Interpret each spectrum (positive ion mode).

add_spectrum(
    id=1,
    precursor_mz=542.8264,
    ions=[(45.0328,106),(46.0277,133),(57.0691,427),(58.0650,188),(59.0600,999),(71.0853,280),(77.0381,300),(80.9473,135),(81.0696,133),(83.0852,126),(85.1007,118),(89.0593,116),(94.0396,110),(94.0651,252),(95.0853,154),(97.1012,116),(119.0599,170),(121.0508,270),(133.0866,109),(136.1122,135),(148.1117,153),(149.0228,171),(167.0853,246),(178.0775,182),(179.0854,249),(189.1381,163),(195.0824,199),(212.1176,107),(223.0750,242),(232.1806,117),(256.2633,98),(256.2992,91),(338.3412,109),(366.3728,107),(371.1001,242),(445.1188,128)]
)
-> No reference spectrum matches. Formula: undetermined. By mass alone: 136.1122 C9H14N+, 97.1012 C7H13+, 95.0853 C7H11+, 94.0651 C6H8N+, 94.0396 C4H4N3+, 83.0852 C6H11+, 81.0696 C6H9+, 71.0853 C5H11+, 59.0600 C2H7N2+, 58.0650 C3H8N+. tR 18.9 min.

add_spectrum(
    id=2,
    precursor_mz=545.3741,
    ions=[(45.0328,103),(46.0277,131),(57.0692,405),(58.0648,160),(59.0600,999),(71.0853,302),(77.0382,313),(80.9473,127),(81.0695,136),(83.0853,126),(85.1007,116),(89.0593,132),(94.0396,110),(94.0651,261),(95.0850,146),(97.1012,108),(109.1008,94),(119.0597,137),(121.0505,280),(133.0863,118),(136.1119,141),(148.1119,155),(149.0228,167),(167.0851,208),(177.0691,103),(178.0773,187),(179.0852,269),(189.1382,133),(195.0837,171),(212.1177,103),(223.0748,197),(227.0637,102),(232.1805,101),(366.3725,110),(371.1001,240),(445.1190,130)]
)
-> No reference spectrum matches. Formula: undetermined. By mass alone: 148.1119 C10H14N+, 136.1119 C9H14N+, 133.0863 C6H13O3+, 109.1008 C8H13+, 97.1012 C7H13+, 94.0651 C6H8N+, 94.0396 C4H4N3+, 89.0593 C4H9O2+, 83.0853 C6H11+, 81.0695 C6H9+, 77.0382 C6H5+, 71.0853 C5H11+, 59.0600 C2H7N2+, 58.0648 C3H8N+. tR 18.9 min.

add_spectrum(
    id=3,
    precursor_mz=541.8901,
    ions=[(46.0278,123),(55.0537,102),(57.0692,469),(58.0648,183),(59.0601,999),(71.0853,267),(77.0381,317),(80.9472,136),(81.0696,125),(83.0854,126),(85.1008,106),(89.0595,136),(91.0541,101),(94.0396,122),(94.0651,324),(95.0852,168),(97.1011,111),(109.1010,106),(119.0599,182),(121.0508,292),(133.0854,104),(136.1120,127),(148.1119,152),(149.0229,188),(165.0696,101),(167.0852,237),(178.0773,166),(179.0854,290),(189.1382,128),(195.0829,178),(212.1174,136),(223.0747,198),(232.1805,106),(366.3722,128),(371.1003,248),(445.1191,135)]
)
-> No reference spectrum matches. Formula: undetermined. By mass alone: 148.1119 C10H14N+, 136.1120 C9H14N+, 109.1010 C8H13+, 97.1011 C7H13+, 95.0852 C7H11+, 94.0651 C6H8N+, 94.0396 C4H4N3+, 91.0541 C7H7+, 89.0595 C4H9O2+, 83.0854 C6H11+, 81.0696 C6H9+, 71.0853 C5H11+, 59.0601 C2H7N2+, 58.0648 C3H8N+. tR 18.9 min.

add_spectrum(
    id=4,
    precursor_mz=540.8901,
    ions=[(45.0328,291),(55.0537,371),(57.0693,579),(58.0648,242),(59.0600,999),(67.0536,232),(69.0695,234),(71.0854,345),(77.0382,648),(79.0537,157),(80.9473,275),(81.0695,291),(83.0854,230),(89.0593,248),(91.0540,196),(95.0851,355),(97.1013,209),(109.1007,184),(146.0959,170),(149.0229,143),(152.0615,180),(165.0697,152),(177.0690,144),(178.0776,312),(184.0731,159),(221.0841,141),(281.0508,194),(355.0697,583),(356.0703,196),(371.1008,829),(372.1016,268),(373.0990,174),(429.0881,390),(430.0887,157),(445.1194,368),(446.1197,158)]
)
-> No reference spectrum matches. Formula: undetermined. By mass alone: 97.1013 C7H13+, 95.0851 C7H11+, 91.0540 C7H7+, 89.0593 C4H9O2+, 83.0854 C6H11+, 81.0695 C6H9+, 77.0382 C6H5+, 71.0854 C5H11+, 69.0695 C5H9+, 59.0600 C2H7N2+, 58.0648 C3H8N+. Commonly read as 91.0540 (benzyl or tropylium), 89.0593 (polyethylene glycol unit), though other structures fit. tR 18.9 min.

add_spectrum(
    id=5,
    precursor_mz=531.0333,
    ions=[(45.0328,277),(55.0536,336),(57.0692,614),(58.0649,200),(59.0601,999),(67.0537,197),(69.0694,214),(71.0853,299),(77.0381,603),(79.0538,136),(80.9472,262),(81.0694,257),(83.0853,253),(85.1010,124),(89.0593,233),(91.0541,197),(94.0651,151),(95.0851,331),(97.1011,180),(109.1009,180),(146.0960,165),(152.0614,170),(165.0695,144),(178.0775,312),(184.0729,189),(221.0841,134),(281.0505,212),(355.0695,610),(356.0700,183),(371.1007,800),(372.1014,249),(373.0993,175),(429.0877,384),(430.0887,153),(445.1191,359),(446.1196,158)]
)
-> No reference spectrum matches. Formula: undetermined. By mass alone: 109.1009 C8H13+, 97.1011 C7H13+, 94.0651 C6H8N+, 91.0541 C7H7+, 85.1010 C6H13+, 83.0853 C6H11+, 71.0853 C5H11+, 59.0601 C2H7N2+, 58.0649 C3H8N+. Commonly read as 91.0541 (benzyl or tropylium), though other structures fit. tR 18.9 min.

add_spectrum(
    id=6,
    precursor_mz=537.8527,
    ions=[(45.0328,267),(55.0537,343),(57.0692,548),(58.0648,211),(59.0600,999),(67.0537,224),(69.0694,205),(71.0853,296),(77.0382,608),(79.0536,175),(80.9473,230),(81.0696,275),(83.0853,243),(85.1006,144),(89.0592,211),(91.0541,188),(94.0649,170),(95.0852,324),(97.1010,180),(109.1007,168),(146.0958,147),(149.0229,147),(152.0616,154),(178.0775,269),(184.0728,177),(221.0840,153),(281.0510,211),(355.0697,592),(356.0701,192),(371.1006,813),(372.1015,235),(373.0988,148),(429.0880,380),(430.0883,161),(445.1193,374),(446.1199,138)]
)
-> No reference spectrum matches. Formula: undetermined. By mass alone: 97.1010 C7H13+, 95.0852 C7H11+, 94.0649 C6H8N+, 91.0541 C7H7+, 83.0853 C6H11+, 81.0696 C6H9+, 71.0853 C5H11+, 59.0600 C2H7N2+, 58.0648 C3H8N+. Commonly read as 91.0541 (benzyl or tropylium), though other structures fit. tR 18.9 min.

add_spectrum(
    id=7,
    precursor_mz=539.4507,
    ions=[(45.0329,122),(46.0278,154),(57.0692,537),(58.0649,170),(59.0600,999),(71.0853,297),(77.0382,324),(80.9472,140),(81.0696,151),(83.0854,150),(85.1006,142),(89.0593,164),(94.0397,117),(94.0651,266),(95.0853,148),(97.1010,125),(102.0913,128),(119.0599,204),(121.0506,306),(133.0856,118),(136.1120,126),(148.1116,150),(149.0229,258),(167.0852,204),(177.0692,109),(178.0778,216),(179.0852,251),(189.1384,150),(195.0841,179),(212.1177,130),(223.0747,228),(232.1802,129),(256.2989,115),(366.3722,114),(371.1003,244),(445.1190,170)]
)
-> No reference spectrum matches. Formula: undetermined. By mass alone: 136.1120 C9H14N+, 133.0856 C6H13O3+, 102.0913 C5H12NO+, 97.1010 C7H13+, 95.0853 C7H11+, 94.0651 C6H8N+, 94.0397 C4H4N3+, 89.0593 C4H9O2+, 83.0854 C6H11+, 81.0696 C6H9+, 77.0382 C6H5+, 71.0853 C5H11+, 59.0600 C2H7N2+, 58.0649 C3H8N+. Commonly read as 89.0593 (polyethylene glycol unit), though other structures fit. tR 18.9 min.

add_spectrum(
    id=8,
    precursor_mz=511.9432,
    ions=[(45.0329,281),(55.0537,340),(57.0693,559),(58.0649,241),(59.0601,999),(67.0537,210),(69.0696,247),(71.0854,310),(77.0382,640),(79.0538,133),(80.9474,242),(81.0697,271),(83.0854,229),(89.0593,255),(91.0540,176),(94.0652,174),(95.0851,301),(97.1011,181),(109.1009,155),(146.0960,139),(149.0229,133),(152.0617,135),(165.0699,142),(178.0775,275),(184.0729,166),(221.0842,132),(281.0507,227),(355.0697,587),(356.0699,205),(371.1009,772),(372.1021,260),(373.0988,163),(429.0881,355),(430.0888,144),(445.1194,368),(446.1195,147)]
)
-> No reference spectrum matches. Formula: undetermined. By mass alone: 109.1009 C8H13+, 97.1011 C7H13+, 95.0851 C7H11+, 94.0652 C6H8N+, 91.0540 C7H7+, 89.0593 C4H9O2+, 83.0854 C6H11+, 81.0697 C6H9+, 79.0538 C6H7+, 77.0382 C6H5+, 71.0854 C5H11+, 69.0696 C5H9+, 59.0601 C2H7N2+, 58.0649 C3H8N+. Commonly read as 91.0540 (benzyl or tropylium), 89.0593 (polyethylene glycol unit), though other structures fit. tR 18.9 min.

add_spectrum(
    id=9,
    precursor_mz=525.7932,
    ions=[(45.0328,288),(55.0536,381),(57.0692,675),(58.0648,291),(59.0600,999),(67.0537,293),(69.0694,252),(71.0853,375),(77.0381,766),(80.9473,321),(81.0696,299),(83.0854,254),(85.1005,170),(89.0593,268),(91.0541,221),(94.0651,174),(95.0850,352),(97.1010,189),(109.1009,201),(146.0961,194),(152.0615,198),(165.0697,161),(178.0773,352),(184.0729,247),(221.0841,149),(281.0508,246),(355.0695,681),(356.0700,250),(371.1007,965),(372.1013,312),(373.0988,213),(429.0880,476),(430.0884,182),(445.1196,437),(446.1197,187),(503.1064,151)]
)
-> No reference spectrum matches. Formula: undetermined. By mass alone: 109.1009 C8H13+, 97.1010 C7H13+, 94.0651 C6H8N+, 91.0541 C7H7+, 83.0854 C6H11+, 81.0696 C6H9+, 71.0853 C5H11+, 59.0600 C2H7N2+, 58.0648 C3H8N+. Commonly read as 91.0541 (benzyl or tropylium), though other structures fit. tR 18.8 min.

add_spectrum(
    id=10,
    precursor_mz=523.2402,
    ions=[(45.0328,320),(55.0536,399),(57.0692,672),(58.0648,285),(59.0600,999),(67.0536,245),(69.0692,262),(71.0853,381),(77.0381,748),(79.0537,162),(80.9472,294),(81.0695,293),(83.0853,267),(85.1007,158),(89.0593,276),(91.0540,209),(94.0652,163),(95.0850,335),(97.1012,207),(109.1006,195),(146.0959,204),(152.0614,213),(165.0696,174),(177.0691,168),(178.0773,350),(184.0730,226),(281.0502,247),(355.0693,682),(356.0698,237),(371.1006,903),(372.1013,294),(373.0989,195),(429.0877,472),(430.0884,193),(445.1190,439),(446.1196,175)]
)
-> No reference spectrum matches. Formula: undetermined. By mass alone: 97.1012 C7H13+, 94.0652 C6H8N+, 91.0540 C7H7+, 83.0853 C6H11+, 81.0695 C6H9+, 71.0853 C5H11+, 59.0600 C2H7N2+, 58.0648 C3H8N+. Commonly read as 91.0540 (benzyl or tropylium), though other structures fit. tR 18.8 min.

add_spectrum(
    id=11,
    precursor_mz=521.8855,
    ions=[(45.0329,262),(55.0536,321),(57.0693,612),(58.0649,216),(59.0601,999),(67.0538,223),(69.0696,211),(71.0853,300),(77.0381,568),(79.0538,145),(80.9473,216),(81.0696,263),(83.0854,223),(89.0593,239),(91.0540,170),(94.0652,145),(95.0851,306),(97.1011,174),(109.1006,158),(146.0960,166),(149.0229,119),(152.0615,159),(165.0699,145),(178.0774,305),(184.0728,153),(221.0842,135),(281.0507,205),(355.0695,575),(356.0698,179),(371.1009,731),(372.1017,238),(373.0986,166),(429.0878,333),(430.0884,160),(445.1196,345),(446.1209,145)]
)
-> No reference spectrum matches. Formula: undetermined. By mass alone: 97.1011 C7H13+, 94.0652 C6H8N+, 91.0540 C7H7+, 89.0593 C4H9O2+, 83.0854 C6H11+, 81.0696 C6H9+, 71.0853 C5H11+, 69.0696 C5H9+, 59.0601 C2H7N2+, 58.0649 C3H8N+. Commonly read as 91.0540 (benzyl or tropylium), 89.0593 (polyethylene glycol unit), though other structures fit. tR 18.9 min.

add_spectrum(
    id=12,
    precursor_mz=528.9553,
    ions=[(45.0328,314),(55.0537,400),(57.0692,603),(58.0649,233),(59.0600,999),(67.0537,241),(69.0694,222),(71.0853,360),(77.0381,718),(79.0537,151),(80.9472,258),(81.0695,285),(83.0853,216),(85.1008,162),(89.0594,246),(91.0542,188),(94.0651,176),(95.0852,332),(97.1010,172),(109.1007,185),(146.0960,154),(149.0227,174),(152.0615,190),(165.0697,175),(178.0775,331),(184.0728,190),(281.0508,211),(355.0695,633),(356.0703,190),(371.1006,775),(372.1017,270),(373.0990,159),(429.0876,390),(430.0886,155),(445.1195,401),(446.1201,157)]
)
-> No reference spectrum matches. Formula: undetermined. By mass alone: 97.1010 C7H13+, 95.0852 C7H11+, 94.0651 C6H8N+, 91.0542 C7H7+, 89.0594 C4H9O2+, 83.0853 C6H11+, 81.0695 C6H9+, 71.0853 C5H11+, 59.0600 C2H7N2+, 58.0649 C3H8N+. Commonly read as 91.0542 (benzyl or tropylium), 89.0594 (polyethylene glycol unit), though other structures fit. tR 18.9 min.

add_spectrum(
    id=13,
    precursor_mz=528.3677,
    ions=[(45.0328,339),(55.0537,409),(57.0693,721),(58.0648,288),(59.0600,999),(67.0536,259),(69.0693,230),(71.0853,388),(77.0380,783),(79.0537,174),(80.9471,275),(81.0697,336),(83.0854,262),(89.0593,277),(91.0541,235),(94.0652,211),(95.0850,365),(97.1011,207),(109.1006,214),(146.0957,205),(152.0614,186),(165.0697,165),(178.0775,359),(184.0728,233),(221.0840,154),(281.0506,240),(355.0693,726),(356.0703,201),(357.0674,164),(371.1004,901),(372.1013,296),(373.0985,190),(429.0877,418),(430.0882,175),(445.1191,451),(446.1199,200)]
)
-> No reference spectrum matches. Formula: undetermined. By mass alone: 97.1011 C7H13+, 94.0652 C6H8N+, 91.0541 C7H7+, 83.0854 C6H11+, 81.0697 C6H9+, 71.0853 C5H11+, 59.0600 C2H7N2+, 58.0648 C3H8N+. Commonly read as 91.0541 (benzyl or tropylium), though other structures fit. tR 18.8 min.

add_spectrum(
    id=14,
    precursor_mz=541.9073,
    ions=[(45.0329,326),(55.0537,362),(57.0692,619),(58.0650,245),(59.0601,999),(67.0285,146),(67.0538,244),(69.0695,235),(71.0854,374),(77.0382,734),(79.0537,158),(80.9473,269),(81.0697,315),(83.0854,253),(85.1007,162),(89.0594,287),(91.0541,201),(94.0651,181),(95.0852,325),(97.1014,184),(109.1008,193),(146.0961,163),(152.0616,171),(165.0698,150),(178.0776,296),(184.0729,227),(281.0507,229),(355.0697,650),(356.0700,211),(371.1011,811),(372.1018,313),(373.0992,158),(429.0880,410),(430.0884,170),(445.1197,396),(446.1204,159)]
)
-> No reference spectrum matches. Formula: undetermined. By mass alone: 109.1008 C8H13+, 97.1014 C7H13+, 95.0852 C7H11+, 94.0651 C6H8N+, 91.0541 C7H7+, 89.0594 C4H9O2+, 83.0854 C6H11+, 81.0697 C6H9+, 77.0382 C6H5+, 71.0854 C5H11+, 69.0695 C5H9+, 59.0601 C2H7N2+, 58.0650 C3H8N+. Commonly read as 91.0541 (benzyl or tropylium), 89.0594 (polyethylene glycol unit), though other structures fit. tR 18.8 min.

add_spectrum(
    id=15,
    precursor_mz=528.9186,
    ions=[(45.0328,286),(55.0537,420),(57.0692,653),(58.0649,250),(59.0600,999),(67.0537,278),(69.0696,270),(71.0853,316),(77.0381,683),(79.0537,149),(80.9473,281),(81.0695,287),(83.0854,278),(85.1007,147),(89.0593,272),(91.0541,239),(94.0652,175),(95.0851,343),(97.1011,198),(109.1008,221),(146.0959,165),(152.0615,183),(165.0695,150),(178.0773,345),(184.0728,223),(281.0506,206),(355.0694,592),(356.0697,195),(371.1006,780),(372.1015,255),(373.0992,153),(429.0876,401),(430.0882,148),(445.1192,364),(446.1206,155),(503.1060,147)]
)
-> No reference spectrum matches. Formula: undetermined. By mass alone: 97.1011 C7H13+, 94.0652 C6H8N+, 91.0541 C7H7+, 83.0854 C6H11+, 81.0695 C6H9+, 71.0853 C5H11+, 69.0696 C5H9+, 59.0600 C2H7N2+, 58.0649 C3H8N+. Commonly read as 91.0541 (benzyl or tropylium), though other structures fit. tR 18.8 min.

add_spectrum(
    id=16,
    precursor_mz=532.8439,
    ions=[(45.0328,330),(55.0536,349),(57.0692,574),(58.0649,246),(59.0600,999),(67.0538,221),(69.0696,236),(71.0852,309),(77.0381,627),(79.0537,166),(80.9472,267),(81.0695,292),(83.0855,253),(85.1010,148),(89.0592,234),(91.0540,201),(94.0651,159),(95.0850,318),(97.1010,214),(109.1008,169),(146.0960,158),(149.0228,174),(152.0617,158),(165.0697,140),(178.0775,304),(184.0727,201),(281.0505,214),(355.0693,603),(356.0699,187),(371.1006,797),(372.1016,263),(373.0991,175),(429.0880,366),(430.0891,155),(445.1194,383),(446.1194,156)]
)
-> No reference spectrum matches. Formula: undetermined. By mass alone: 109.1008 C8H13+, 97.1010 C7H13+, 94.0651 C6H8N+, 91.0540 C7H7+, 85.1010 C6H13+, 83.0855 C6H11+, 81.0695 C6H9+, 71.0852 C5H11+, 69.0696 C5H9+, 59.0600 C2H7N2+, 58.0649 C3H8N+. Commonly read as 91.0540 (benzyl or tropylium), though other structures fit. tR 18.9 min.

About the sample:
Organism listed for the study: Water
Method: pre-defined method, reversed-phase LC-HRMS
Material: drinking water passive sampler extract
